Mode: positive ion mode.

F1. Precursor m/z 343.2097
[(81.0702,4%) = C6H9+|(95.0855,4%)|(97.0649,4%) = C6H9O+|(109.0649,8%) = C7H9O+|(157.0837,100%) = C6H14NaO3+|(173.0965,3%)|(201.0912,4%)|(215.1069,6%)|(311.1858,8%)|(343.2090,45%) = C16H32NaO6+ (precursor)]
Interpretation: Likely formula C16H32O6 ([M+Na]+, ion C16H32NaO6+). Another ion of the same compound would help confirm this. (p = 0.75). It comes off at 479 s.

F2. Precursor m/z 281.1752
[(83.0493,41%) = C5H7O+|(99.0441,30%) = C5H7O2+|(121.1012,18%)|(123.0805,19%)|(137.0962,22%) = C9H13O+|(165.0910,15%) = C10H13O2+|(179.1068,16%) = C11H15O2+|(183.1015,18%) = C10H15O3+ (C6H10O lost)|(202.0495,16%)|(203.0524,17%)|(207.1015,14%) = C12H15O3+ (C4H10O lost)|(219.0574,17%)|(220.0605,83%)|(221.0633,100%)|(221.1172,40%) = C13H17O3+ (C3H8O lost)|(245.1538,19%) = C16H21O2+ (2 H2O lost)|(263.1646,26%) = C16H23O3+ (H2O lost)|(281.1743,20%) = C16H25O4+ (precursor)]
Interpretation: Composition C16H25O4+; not identified further. (p = 1.00). It comes off at 505 s.

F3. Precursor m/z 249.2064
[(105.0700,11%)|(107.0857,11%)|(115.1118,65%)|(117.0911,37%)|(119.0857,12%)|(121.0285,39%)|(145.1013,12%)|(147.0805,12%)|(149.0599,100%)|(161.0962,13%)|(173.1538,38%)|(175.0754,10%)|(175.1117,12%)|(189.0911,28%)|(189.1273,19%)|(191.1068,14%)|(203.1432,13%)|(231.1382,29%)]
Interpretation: Likely formula C13H28O4 ([M+H]+, ion C13H29O4+). It comes off at 485 s.

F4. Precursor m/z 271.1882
[(81.0701,6%) = C6H9+|(95.0856,6%) = C7H11+|(99.0442,5%) = C5H7O2+|(105.0697,5%) = C8H9+|(107.0857,7%) = C8H11+|(109.1014,10%) = C8H13+|(119.0857,7%) = C9H11+|(121.1013,6%)|(123.0806,6%)|(125.0963,5%) = C8H13O+|(133.1011,6%) = C10H13+|(137.0962,6%) = C9H13O+|(149.1326,5%) = C11H17+|(179.1070,5%)|(195.1384,7%)|(213.1479,7%)|(256.1212,8%)|(271.1885,100%) = C13H28NaO4+ (precursor)]
Interpretation: Likely formula C13H28O4 ([M+Na]+, ion C13H28NaO4+). Another ion of the same compound would help confirm this. (p = 0.78). It comes off at 488 s.

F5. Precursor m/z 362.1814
[(87.0442,15%) = C4H7O2+|(155.0703,100%) = C8H11O3+|(173.0809,11%) = C8H13O4+|(241.1071,11%) = C12H17O5+|(259.1177,16%) = C12H19O6+|(345.1545,17%) = C16H25O8+ (NH3 lost)]
Interpretation: [M+NH4]+ of C16H24O8; best candidate, uncertain: CC1CC(=O)OC(C)CC(=O)OC(C)CC(=O)OC(C)CC(=O)O1. (p = 0.60). It comes off at 488 s.
Structure candidates for C16H24O8 [M+NH4]+, most likely first: CC1CC(=O)OC(C)CC(=O)OC(C)CC(=O)OC(C)CC(=O)O1: 60%; something else: 40%

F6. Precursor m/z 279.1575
[(93.0698,10%) = C7H9+|(107.0856,11%) = C8H11+|(109.0649,12%) = C7H9O+|(119.0857,11%) = C9H11+|(123.0417,88%) = C5H8NaO2+|(123.0806,10%)|(135.0804,13%) = C9H11O+|(145.1013,11%) = C11H13+|(149.0234,24%)|(149.0961,9%) = C10H13O+|(153.0524,13%) = C6H10NaO3+|(159.1170,12%) = C12H15+|(165.0894,13%) = C8H14NaO2+|(201.1277,9%) = C14H17O+ (H7NaO3 lost)|(219.1381,45%) = C14H19O2+ (H5NaO2 lost)|(247.1328,22%)|(261.1489,14%)|(279.1572,100%) = C14H24NaO4+ (precursor)]
Interpretation: Likely formula C14H24O4 ([M+Na]+, ion C14H24NaO4+). Another ion of the same compound would help confirm this. (p = 0.70). It comes off at 522 s.

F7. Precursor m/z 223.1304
[(95.0855,16%) = C7H11+|(99.0805,16%) = C6H11O+|(107.0855,45%) = C8H11+|(119.0856,22%) = C9H11+|(121.1012,40%)|(123.0804,18%)|(123.1168,26%) = C9H15+|(125.0961,17%) = C8H13O+ (C3H7NaO2 lost)|(135.1168,42%) = C10H15+ (CH5NaO3 lost)|(145.1012,34%) = C11H13+ (H7NaO3 lost)|(147.1168,29%) = C11H15+ (H5NaO3 lost)|(149.0961,17%) = C10H13O+ (CH7NaO2 lost)|(163.1117,76%) = C11H15O+ (H5NaO2 lost)|(165.1275,22%) = C11H17O+ (H3NaO2 lost)|(187.1481,21%)|(191.1066,79%)|(205.1590,20%)|(223.1312,100%) = C11H20NaO3+ (precursor)]
Interpretation: Best ion formula, uncertain: C11H20NaO3+. A better scan would help confirm this. (p = 0.77). It comes off at 509 s.

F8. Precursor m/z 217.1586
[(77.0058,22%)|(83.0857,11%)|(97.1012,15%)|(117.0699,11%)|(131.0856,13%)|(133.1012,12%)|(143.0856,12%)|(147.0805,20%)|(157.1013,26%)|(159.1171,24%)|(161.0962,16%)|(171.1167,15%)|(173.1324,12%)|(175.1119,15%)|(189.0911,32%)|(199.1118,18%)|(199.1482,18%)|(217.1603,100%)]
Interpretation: Neutral losses: H2O to 199.1482, C3H6 to 175.1119, C2H6O to 171.1167, C4H8 to 161.0962. Fragments with one fitting formula: 173.1324 C13H17+, 171.1167 C13H15+, 159.1171 C12H15+, 157.1013 C12H13+, 143.0856 C11H11+, 133.1012 C10H13+, 131.0856 C10H11+, 117.0699 C9H9+, 97.1012 C7H13+, 83.0857 C6H11+. No formula scored well. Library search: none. It comes off at 531 s.

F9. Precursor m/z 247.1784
[(79.0544,14%) = C6H7+|(105.0700,21%) = C8H9+|(107.0855,45%) = C8H11+|(109.0648,27%) = C7H9O+|(121.0648,13%) = C8H9O+|(121.1011,14%)|(124.0869,27%)|(131.0855,34%) = C10H11+|(136.1203,14%)|(149.0963,34%) = C10H13O+ (C3H11N2Na lost)|(159.1166,14%) = C12H15+ (CH9N2NaO lost)|(173.0960,14%)|(176.1514,16%)|(187.1119,28%)|(189.0909,16%)|(201.1272,13%)|(229.1223,22%)|(247.1783,100%) = C13H24N2NaO+ (precursor)]
Interpretation: [M+Na]+ of C13H24N2O; best candidate, uncertain: Dicyclohexylurea, O=C(NC1CCCCC1)NC1CCCCC1. Another ion of the same compound would help confirm this. (p = 0.66). It comes off at 513 s.

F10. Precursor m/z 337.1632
[(93.0700,10%) = C7H9+|(95.0492,9%) = C6H7O+|(95.0856,9%) = C7H11+|(99.0441,11%) = C5H7O2+|(107.0854,8%) = C8H11+|(109.0649,12%) = C7H9O+|(119.0855,9%) = C9H11+|(123.0417,27%) = C5H8NaO2+|(123.0806,11%)|(149.0957,8%) = C10H13O+|(163.0733,28%) = C8H12NaO2+|(177.0893,15%) = C9H14NaO2+|(223.0941,11%) = C10H16NaO4+|(277.1421,22%)|(301.1797,8%)|(319.1537,8%)|(319.1904,11%)|(337.1623,100%) = C16H26NaO6+ (precursor)]
Interpretation: Likely formula C16H26O6 ([M+Na]+, ion C16H26NaO6+). (p = 0.79). It comes off at 485 s.

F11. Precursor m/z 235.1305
[(95.0855,13%) = C7H11+|(99.0440,14%) = C5H7O2+|(105.0699,13%) = C8H9+|(107.0855,14%) = C8H11+|(109.0648,12%) = C7H9O+|(119.0856,20%) = C9H11+|(133.1012,20%) = C10H13+|(147.1168,11%) = C11H15+ (CH5NaO3 lost)|(151.0754,17%) = C9H11O2+ (C3H9NaO lost)|(157.1013,22%) = C12H13+ (H7NaO3 lost)|(159.1169,16%) = C12H15+ (H5NaO3 lost)|(161.0962,11%) = C11H13O+ (CH7NaO2 lost)|(175.1119,19%) = C12H15O+ (H5NaO2 lost)|(175.1481,32%)|(189.0434,14%)|(199.1481,12%)|(217.1587,18%)|(235.1313,100%) = C12H20NaO3+ (precursor)]
Interpretation: Best ion formula, uncertain: C12H20NaO3+. (p = 0.78). It comes off at 518 s.

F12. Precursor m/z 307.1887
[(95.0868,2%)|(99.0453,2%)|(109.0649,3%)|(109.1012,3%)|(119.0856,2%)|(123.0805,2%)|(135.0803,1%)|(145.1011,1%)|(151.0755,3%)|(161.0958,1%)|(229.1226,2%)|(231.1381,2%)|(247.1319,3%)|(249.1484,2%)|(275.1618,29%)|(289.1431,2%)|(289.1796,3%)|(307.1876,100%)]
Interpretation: Neutral losses: CH4O to 275.1618. Fragments with one fitting formula: 151.0755 C9H11O2+, 135.0803 C9H11O+, 119.0856 C9H11+, 109.1012 C8H13+, 109.0649 C7H9O+. No formula scored well. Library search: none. It comes off at 474 s.

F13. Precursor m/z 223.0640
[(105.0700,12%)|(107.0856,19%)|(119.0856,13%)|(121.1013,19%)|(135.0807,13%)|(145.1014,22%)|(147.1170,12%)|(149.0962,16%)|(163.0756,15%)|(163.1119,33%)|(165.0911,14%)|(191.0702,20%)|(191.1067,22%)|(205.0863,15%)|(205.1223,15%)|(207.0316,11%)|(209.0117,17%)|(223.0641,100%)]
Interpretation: Fragments with one fitting formula: 135.0807 C9H11O+, 119.0856 C9H11+, 107.0856 C8H11+, 105.0700 C8H9+. No formula scored well. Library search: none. It comes off at 490 s.

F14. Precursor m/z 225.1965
[(81.0693,16%) = C6H9+|(95.0856,16%) = C7H11+|(105.0700,16%) = C8H9+|(107.0856,21%) = C8H11+|(109.1013,56%) = C8H13+|(119.0856,19%) = C9H11+|(121.1012,19%)|(133.1013,18%) = C10H13+ (C3H12N2O lost)|(143.0259,40%)|(147.1169,59%) = C11H15+ (C2H10N2O lost)|(151.1119,45%) = C10H15O+ (C3H10N2 lost)|(161.1326,19%) = C12H17+ (CH8N2O lost)|(165.1276,18%) = C11H17O+ (C2H8N2 lost)|(171.1169,18%)|(180.1748,100%) = C12H22N+ (CH3NO lost)|(189.1276,29%)|(193.1226,28%)|(207.1386,20%)]
Interpretation: Composition C13H25N2O+; not identified further. A better scan would help confirm this. (p = 0.96). It comes off at 496 s.

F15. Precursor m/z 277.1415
[(119.0856,5%) = C9H11+|(121.0647,8%) = C8H9O+|(123.0417,100%) = C5H8NaO2+|(123.0806,9%)|(157.0496,8%) = C7H9O4+|(157.1012,7%) = C12H13+|(159.1171,6%) = C12H15+|(161.0963,7%) = C11H13O+|(163.0733,43%) = C8H12NaO2+|(165.0525,25%) = C7H10NaO3+|(171.1171,5%) = C13H15+|(175.1119,6%) = C12H15O+|(177.0894,6%) = C9H14NaO2+|(203.1072,6%) = C13H15O2+ (CH7NaO2 lost)|(213.0796,6%)|(217.1226,10%) = C14H17O2+ (H5NaO2 lost)|(259.1330,9%)|(277.1417,83%) = C14H22NaO4+ (precursor)]
Interpretation: Likely formula C14H22O4 ([M+Na]+, ion C14H22NaO4+). (p = 0.80). It comes off at 500 s.

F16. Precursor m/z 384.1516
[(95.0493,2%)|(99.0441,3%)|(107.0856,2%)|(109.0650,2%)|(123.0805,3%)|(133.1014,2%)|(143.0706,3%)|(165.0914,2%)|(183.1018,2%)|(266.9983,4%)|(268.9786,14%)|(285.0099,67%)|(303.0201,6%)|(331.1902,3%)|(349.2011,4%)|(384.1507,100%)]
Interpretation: Likely siloxane background ion. (p = 0.95). It comes off at 501 s.

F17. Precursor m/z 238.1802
[(81.0701,18%) = C6H9+|(93.0699,10%) = C7H9+|(95.0854,10%) = C7H11+|(105.0700,12%) = C8H9+|(111.0804,51%) = C7H11O+|(119.0856,26%) = C9H11+|(123.0804,81%)|(124.0838,100%)|(138.0996,15%)|(161.1327,22%) = C12H17+ (C2H7NO2 lost)|(163.1118,13%) = C11H15O+ (C3H9NO lost)|(164.1058,10%)|(179.1068,23%) = C11H15O2+ (C3H9N lost)|(180.1101,70%)|(189.1275,13%) = C13H17O+ (CH7NO lost)|(206.1537,25%) = C13H20NO+ (CH4O lost)|(221.1534,13%) = C14H21O2+ (NH3 lost)|(238.1805,69%) = C14H24NO2+ (precursor)]
Interpretation: Best ion formula, uncertain: C14H24NO2+. (p = 0.79). It comes off at 512 s.

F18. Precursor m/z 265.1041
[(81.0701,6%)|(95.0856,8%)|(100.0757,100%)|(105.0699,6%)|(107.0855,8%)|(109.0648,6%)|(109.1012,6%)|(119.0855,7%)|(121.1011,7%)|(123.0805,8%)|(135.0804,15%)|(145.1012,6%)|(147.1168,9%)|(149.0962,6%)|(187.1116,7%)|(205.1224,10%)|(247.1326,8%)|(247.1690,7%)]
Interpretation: Best ion formula, uncertain: C12H18NaO5+. Another ion of the same compound would help confirm this. Some main peaks are unassigned, so the spectrum may be mixed. It comes off at 529 s.

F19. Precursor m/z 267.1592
[(99.0441,30%) = C5H7O2+|(107.0855,26%) = C8H11+|(109.0649,24%) = C7H9O+|(113.0597,22%) = C6H9O2+|(119.0856,31%) = C9H11+|(121.1012,34%)|(123.0804,54%)|(133.1013,22%) = C10H13+|(149.0962,23%) = C10H13O+|(167.1067,40%) = C10H15O2+|(189.1274,27%) = C13H17O+ (C2H6O3 lost)|(191.1067,25%) = C12H15O2+ (C3H8O2 lost)|(207.1381,23%) = C13H19O2+ (C2H4O2 lost)|(209.1171,77%) = C12H17O3+ (C3H6O lost)|(226.1995,100%)|(231.1382,27%) = C15H19O2+ (2 H2O lost)|(249.1485,52%) = C15H21O3+ (H2O lost)|(267.1577,49%) = C15H23O4+ (precursor)]
Interpretation: Composition C15H23O4+; not identified further. (p = 1.00). It comes off at 511 s.
Structure candidates, most likely first: Dihydroartemisinin, CC1CCC2C(C)C(O)OC3OC4(C)CCC1C32OO4 as [M+H-H2O]+: 25%; CC1=COC2OC3(C)CCC4C(C)CCC1C24OO3 as [M+H]+: 25%; C=C1C(O)OC2OC3(C)CCC4C(C)CCC1C24O3 as [M+H]+: 4%; something else: 46%

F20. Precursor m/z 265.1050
[(107.0857,9%) = C8H11+|(109.1013,13%) = C8H13+|(121.1012,9%)|(123.0805,33%)|(135.0803,8%) = C9H11O+|(139.0754,9%) = C8H11O2+|(145.1013,10%) = C11H13+|(149.0963,10%) = C10H13O+|(159.1172,9%)|(163.1119,9%) = C11H15O+|(173.1327,11%)|(191.1067,10%) = C12H15O2+ (H3NaO3 lost)|(193.0836,24%) = C9H14NaO3+ (C3H4O2 lost)|(205.1225,11%)|(233.1172,10%)|(247.1332,9%)|(247.1696,25%)|(265.1049,100%) = C12H18NaO5+ (precursor)]
Interpretation: Likely formula C12H18O5 ([M+Na]+, ion C12H18NaO5+). (p = 0.80). It comes off at 508 s.

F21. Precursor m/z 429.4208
[(140.1434,100%) = C9H18N+|(290.2845,11%) = C20H36N+|(429.4202,17%) = C29H53N2+ (precursor)]
Interpretation: Likely formula C29H52N2 ([M+H]+, ion C29H53N2+). (p = 0.82). It comes off at 503 s.

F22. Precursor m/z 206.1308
[(81.0701,9%) = C6H9+|(83.0857,12%) = C6H11+|(86.0600,10%) = C4H8NO+|(93.0699,12%) = C7H9+|(95.0855,14%) = C7H11+|(97.0649,17%) = C6H9O+|(100.0757,15%) = C5H10NO+|(107.0856,17%) = C8H11+ (C2H10ClNO lost)|(109.1012,9%) = C8H13+ (C2H8ClNO lost)|(111.1168,14%) = C8H15+ (C2H6ClNO lost)|(114.0913,12%) = C6H12NO+ (C4H9Cl lost)|(122.0598,19%)|(135.1169,37%)|(148.0839,26%)|(153.1273,24%)|(170.1539,16%) = C10H20NO+ (HCl lost)|(188.1151,49%)|(206.1302,100%) = C10H21ClNO+ (precursor)]
Interpretation: Best ion formula, uncertain: C10H21ClNO+. (p = 0.80). It comes off at 517 s.

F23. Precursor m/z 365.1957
[(85.0650,31%) = C5H9O+|(93.0700,44%) = C7H9+|(99.0441,51%) = C5H7O2+|(107.0856,20%) = C8H11+|(109.0649,23%) = C7H9O+|(123.0805,26%)|(125.0962,24%) = C8H13O+|(126.0526,68%)|(135.0804,21%) = C9H11O+|(149.0962,19%) = C10H13O+|(165.0911,33%) = C10H13O2+|(187.0969,45%) = C9H15O4+|(188.0999,46%)|(240.2323,47%)|(262.2145,58%)|(307.2722,89%)|(347.2571,25%)|(365.1925,100%) = C20H29O6+ (precursor)]
Interpretation: Composition C20H29O6+; not identified further. A better scan would help confirm this. (p = 0.97). It comes off at 512 s.

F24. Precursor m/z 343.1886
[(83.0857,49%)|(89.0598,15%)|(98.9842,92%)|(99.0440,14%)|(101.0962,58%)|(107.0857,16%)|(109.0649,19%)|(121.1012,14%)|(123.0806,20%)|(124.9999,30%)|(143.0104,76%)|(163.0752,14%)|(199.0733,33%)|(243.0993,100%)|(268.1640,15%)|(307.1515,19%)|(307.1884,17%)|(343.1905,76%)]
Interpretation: Fragments with one fitting formula: 109.0649 C7H9O+, 107.0857 C8H11+, 101.0962 C6H13O+, 99.0440 C5H7O2+, 89.0598 C4H9O2+, 83.0857 C6H11+. Tentative formulas, best first: C14H32O7P+ 0.23; C19H28NaO4+ 0.14. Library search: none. It comes off at 493 s.

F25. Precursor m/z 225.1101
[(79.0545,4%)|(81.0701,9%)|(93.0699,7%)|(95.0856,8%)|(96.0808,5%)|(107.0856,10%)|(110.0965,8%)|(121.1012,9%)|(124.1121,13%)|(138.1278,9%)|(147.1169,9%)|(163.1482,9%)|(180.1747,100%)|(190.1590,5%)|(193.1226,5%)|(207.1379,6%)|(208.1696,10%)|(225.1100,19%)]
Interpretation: Likely formula C10H18O4 ([M+Na]+, ion C10H18NaO4+). Some main peaks are unassigned, so the spectrum may be mixed. It comes off at 494 s.

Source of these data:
Source given for the study: environmental samples
MS platform: Q Exactive
Preparation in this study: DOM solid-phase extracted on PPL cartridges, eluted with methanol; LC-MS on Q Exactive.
Extract: PPL solid-phase extraction, methanol
Setting: water depth 12 m
Material: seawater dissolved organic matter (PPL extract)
Project: DOM - Patagonia Fjord
Accession: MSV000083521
